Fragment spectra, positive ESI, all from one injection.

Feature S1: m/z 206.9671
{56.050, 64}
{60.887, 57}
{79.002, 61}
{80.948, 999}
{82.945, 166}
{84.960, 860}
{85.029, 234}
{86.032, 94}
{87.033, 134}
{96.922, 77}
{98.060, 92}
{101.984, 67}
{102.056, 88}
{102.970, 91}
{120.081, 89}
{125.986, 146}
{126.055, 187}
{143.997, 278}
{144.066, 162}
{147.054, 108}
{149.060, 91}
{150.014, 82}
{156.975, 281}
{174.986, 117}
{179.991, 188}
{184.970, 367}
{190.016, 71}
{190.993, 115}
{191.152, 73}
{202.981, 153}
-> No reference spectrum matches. No confident formula. Retention 0.8 min.

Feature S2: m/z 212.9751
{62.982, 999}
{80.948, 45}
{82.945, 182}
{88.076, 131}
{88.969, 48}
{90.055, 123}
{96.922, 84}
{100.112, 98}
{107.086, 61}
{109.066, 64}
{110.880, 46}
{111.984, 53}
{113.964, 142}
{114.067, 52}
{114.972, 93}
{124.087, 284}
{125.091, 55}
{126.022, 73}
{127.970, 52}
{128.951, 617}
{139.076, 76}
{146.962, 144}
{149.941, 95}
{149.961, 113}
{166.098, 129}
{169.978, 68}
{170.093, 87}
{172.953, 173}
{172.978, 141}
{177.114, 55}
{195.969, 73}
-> Reads as inorganic or metal-containing ion. Estimated probability 0.80. Retention 0.8 min.

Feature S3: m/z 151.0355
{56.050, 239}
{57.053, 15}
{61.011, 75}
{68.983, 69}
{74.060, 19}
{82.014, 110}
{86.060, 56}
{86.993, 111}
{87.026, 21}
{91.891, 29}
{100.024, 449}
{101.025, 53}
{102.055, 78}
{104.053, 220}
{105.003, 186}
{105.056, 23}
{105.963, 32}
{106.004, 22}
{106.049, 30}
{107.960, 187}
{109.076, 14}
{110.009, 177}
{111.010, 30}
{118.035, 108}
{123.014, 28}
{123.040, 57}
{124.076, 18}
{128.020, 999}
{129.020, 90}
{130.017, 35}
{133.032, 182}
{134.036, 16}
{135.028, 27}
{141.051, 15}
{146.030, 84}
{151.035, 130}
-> Probably not a sample metabolite as such: magnesium adduct ion, MgC5H7N2O2+. A better scan would help confirm this. Estimated probability 0.77. Retention 0.8 min.

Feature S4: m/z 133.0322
{53.039, 13}
{57.034, 46} "C3H5O+ (C2H4OS lost)"
{58.996, 57} "C2H3S+ (C3H6O2 lost)"
{61.011, 524} "C2H5S+ (C3H4O2 lost)"
{62.014, 11}
{70.066, 29}
{72.045, 11}
{72.081, 11}
{73.040, 12}
{74.024, 56}
{74.990, 32}
{75.027, 50} "C3H7S+ (C2H2O2 lost)"
{77.006, 30}
{85.011, 64} "C4H5S+ (CH4O2 lost)"
{85.029, 128} "C4H5O2+ (CH4S lost)"
{86.060, 40}
{86.097, 66}
{87.026, 999} "C4H7S+ (CH2O2 lost)"
{87.055, 20}
{88.030, 50}
{88.039, 61}
{89.022, 11}
{89.042, 14}
{90.055, 350}
{91.021, 29}
{91.058, 21}
{105.001, 61} "C3H5O2S+ (C2H4 lost)"
{105.037, 50} "C4H9OS+ (CO lost)"
{115.051, 53}
{116.071, 19}
{133.032, 574} "C5H9O2S+ (precursor)"
-> Tentatively 3-methylsulfanyloxolan-2-one, CSC1CCOC1=O (C5H8O2S, [M+H]+). Estimated probability 0.56. Retention 0.9 min.
Chance of each structure for C5H8O2S [M+H]+: 0.56 3-methylsulfanyloxolan-2-one, CSC1CCOC1=O; 0.44 other

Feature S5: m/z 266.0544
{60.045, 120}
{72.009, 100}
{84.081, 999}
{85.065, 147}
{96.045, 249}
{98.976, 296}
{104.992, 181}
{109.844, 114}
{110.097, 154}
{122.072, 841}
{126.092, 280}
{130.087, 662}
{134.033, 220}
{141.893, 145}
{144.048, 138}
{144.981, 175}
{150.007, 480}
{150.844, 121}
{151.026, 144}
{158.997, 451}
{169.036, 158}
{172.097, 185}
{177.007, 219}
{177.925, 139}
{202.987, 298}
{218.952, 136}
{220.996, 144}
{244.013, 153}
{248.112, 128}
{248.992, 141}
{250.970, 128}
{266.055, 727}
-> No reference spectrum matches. Candidate ion formulas, none certain: C7H13N3O6P+ 0.08. Mass differences fit C2H7N to 220.996. Fragments with one fitting formula: 130.087 C6H12NO2+, 122.072 C6H8N3+, 85.065 C5H9O+, 84.081 C5H10N+, 72.009 C2H2NO2+, 60.045 C2H6NO+. Possible markers: 84.081 (lysine or pipecolate immonium). Retention 0.9 min.

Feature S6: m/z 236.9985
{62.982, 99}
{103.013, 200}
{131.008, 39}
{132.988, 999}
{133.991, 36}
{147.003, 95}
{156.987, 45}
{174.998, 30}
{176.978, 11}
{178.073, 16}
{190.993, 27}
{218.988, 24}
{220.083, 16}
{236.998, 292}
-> Reads as inorganic or metal-containing ion. A better scan would help confirm this. Estimated probability 0.78. Retention 0.9 min.

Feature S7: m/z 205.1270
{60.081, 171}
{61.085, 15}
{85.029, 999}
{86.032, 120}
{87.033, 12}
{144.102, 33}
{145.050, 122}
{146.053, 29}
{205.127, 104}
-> The ion is C9H18NO4+. Class: Carboxylic acids and derivatives. What was isolated is the M+1 isotope of that ion. Estimated probability 0.98. Retention 0.9 min.

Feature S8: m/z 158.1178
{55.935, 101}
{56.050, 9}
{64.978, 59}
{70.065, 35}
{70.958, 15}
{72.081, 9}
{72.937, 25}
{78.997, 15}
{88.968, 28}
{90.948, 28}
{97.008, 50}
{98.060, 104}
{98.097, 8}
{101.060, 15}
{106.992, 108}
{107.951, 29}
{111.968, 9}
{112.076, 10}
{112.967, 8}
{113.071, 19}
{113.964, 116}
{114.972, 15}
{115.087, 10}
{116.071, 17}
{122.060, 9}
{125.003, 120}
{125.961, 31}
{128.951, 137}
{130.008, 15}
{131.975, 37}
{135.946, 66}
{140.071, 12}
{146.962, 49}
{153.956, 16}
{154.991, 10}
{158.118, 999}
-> Best ion formula, uncertain: C8H16NO2+. Retention 0.9 min.

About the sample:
Species: Rattus norvegicus
Mass spectrometer: Q Exactive
Sex: male
Time: baseline
Study: Nicotine Feeding Response Metabolomics
Keywords: nicotine, untargetted metabolomics
